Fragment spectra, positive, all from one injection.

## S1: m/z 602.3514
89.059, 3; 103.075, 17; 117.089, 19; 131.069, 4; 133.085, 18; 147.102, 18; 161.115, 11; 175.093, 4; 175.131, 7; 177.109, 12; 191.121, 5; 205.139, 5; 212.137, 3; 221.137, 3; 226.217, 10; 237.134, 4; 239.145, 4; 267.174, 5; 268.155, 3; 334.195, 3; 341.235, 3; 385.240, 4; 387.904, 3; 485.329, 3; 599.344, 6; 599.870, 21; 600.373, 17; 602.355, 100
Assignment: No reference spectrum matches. No formula scored well. Small ions: 89.059 C4H9O2+. Elutes at 4.6 min.

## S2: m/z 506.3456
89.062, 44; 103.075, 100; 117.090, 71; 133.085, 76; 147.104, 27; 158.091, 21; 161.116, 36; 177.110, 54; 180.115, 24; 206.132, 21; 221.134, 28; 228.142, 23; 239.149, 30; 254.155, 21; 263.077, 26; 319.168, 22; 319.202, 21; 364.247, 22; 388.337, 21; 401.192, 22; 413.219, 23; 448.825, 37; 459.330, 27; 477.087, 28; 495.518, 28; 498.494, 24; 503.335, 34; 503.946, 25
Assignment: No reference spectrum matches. Tentative formulas, best first: C29H48NO6+ 0.18. Small ions: 89.062 C4H9O2+. Commonly read as 89.062 (polyethylene glycol unit), though other structures fit. Elutes at 4.8 min.

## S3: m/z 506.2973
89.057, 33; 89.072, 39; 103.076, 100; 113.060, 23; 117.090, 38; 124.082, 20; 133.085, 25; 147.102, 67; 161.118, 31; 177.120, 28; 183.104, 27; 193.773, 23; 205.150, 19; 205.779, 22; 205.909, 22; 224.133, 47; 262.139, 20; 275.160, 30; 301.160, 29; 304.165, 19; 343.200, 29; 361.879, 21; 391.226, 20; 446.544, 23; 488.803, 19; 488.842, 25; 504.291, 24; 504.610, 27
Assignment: Ion formula probably C25H40N5O6+. This spectrum alone may not be enough to confirm it. Elutes at 4.9 min.
Peak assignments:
89.072: C3H9N2O+
103.076: C5H11O2+
113.060: C6H9O2+
117.090: C6H13O2+
147.102: C7H15O3+
161.118: C8H17O3+
224.133: C6H18N5O4+
262.139: C10H20N3O5+
275.160: C12H23N2O5+
301.160: C22H21O+

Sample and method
Source: Homo sapiens
MS platform: maXis
Study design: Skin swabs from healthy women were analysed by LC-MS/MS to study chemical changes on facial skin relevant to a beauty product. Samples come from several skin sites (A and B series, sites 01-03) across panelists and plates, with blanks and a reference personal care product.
Sample metadata: clinical group: healthy; material: facial skin swab; method: C18 reverse phase, ESI positive, maXis; extract: ethanol-water 1:1
Project: Shiseido skin samples
Keywords: skin, beauty products
MassIVE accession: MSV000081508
